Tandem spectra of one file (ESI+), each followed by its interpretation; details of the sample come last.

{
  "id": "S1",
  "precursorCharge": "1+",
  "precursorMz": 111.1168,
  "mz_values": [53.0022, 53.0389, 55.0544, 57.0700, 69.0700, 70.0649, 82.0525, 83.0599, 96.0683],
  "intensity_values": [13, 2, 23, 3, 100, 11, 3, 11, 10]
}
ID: Fragments with one fitting formula: 69.0700 C5H9+, 55.0544 C4H7+. RT = 1016 s

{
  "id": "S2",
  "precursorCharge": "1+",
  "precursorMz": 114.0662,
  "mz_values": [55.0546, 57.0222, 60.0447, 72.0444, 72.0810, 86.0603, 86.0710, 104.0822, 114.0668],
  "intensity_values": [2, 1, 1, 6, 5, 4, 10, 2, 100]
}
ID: Fragments with one fitting formula: 86.0710 C3H8N3+, 86.0603 C4H8NO+, 72.0444 C3H6NO+, 60.0447 C2H6NO+, 55.0546 C4H7+. RT = 1019 s

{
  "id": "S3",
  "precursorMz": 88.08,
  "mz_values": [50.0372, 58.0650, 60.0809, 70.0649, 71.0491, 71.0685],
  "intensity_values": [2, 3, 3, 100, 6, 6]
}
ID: Unknown. RT = 1020 s

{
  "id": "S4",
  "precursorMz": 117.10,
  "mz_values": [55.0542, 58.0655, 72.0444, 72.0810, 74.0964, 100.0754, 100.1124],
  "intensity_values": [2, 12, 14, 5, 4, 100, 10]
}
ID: Fragments with one fitting formula: 100.0754 C5H10NO+. RT = 1020 s

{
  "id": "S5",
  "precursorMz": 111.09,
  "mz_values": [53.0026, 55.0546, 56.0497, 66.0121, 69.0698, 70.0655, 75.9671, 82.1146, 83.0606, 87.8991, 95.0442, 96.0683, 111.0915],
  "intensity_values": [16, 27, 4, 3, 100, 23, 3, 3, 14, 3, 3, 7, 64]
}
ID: Fragments with one fitting formula: 83.0606 C4H7N2+, 69.0698 C5H9+. RT = 1020 s

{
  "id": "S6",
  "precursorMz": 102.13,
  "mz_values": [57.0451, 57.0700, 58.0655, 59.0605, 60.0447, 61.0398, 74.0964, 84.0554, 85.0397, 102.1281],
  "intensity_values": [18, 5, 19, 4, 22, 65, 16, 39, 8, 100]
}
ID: Fragments with one fitting formula: 58.0655 C3H8N+. RT = 1021 s

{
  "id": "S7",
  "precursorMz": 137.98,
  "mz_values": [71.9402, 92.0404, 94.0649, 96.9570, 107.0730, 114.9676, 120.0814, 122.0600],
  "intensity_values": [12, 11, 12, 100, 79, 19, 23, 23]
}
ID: Not annotated. RT = 1021 s

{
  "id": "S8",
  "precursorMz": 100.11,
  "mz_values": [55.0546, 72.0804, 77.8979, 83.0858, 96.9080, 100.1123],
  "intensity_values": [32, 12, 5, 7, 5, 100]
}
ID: Fragments with one fitting formula: 72.0804 C4H10N+. RT = 1022 s

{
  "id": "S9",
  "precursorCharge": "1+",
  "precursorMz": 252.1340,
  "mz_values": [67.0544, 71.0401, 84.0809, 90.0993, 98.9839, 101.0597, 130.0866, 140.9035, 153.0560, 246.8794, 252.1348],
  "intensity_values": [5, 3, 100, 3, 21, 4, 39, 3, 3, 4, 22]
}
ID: Fragments with one fitting formula: 130.0866 C6H12NO2+, 84.0809 C5H10N+. RT = 1022 s

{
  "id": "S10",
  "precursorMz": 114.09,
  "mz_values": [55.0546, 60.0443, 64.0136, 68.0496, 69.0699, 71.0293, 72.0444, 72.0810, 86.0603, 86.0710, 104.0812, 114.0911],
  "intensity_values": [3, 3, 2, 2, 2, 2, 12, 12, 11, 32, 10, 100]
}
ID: Fragments with one fitting formula: 86.0710 C3H8N3+, 86.0603 C4H8NO+, 72.0810 C4H10N+, 72.0444 C3H6NO+, 69.0699 C5H9+, 68.0496 C4H6N+, 60.0443 C2H6NO+, 55.0546 C4H7+. RT = 1023 s

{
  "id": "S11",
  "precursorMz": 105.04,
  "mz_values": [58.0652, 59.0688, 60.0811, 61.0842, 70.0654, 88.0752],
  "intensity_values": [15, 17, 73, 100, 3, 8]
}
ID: No confident match or formula. RT = 1024 s

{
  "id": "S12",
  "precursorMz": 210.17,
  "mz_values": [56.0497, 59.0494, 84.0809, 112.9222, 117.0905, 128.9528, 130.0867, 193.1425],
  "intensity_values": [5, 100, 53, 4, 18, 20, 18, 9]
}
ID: No annotation. RT = 1024 s

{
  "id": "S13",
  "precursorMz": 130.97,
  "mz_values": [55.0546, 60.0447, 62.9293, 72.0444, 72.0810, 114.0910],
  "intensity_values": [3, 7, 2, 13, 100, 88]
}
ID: Not annotated. RT = 1026 s

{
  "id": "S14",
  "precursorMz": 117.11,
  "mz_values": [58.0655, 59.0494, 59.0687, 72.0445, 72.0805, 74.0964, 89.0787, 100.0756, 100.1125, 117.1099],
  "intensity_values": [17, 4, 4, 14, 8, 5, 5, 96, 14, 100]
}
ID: Unassigned. RT = 1029 s

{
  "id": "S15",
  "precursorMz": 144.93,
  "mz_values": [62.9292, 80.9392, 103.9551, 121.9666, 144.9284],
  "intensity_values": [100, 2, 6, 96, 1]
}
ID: Likely inorganic or metal-containing ion. RT = 1029 s

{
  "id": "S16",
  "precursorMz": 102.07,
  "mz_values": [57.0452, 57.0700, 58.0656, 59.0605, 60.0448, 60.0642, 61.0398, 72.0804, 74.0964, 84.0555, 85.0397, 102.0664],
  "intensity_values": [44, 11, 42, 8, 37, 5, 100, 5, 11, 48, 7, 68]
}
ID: Not annotated. RT = 1032 s

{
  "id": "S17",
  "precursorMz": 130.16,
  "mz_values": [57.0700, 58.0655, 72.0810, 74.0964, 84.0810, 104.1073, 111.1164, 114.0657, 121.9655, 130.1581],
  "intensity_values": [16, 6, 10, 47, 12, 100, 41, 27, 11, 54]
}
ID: Fragments with one fitting formula: 74.0964 C4H12N+, 72.0810 C4H10N+, 58.0655 C3H8N+, 57.0700 C4H9+. RT = 1036 s

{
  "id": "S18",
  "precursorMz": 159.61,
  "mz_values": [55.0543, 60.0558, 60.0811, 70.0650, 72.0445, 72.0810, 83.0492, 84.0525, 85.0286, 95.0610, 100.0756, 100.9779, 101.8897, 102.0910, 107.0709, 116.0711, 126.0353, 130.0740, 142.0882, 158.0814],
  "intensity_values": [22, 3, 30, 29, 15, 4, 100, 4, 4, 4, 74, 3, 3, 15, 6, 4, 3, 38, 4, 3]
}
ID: Unassigned. RT = 1036 s

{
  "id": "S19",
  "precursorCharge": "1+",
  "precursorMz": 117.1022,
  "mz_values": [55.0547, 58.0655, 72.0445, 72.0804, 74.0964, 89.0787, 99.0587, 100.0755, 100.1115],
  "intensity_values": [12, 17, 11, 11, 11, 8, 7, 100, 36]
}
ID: Fragments with one fitting formula: 100.0755 C5H10NO+, 74.0964 C4H12N+, 72.0804 C4H10N+, 72.0445 C3H6NO+, 58.0655 C3H8N+, 55.0547 C4H7+. RT = 1036 s

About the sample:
Species: Homo sapiens
MS platform: Q Exactive
Method: pHILIC, Q Exactive, positive mode MS/MS
Material: urine
Clinical group: resistant hypertension patients
Smoking: NonSmoker
Extract: chloroform/methanol/water (1:3:1)
Title: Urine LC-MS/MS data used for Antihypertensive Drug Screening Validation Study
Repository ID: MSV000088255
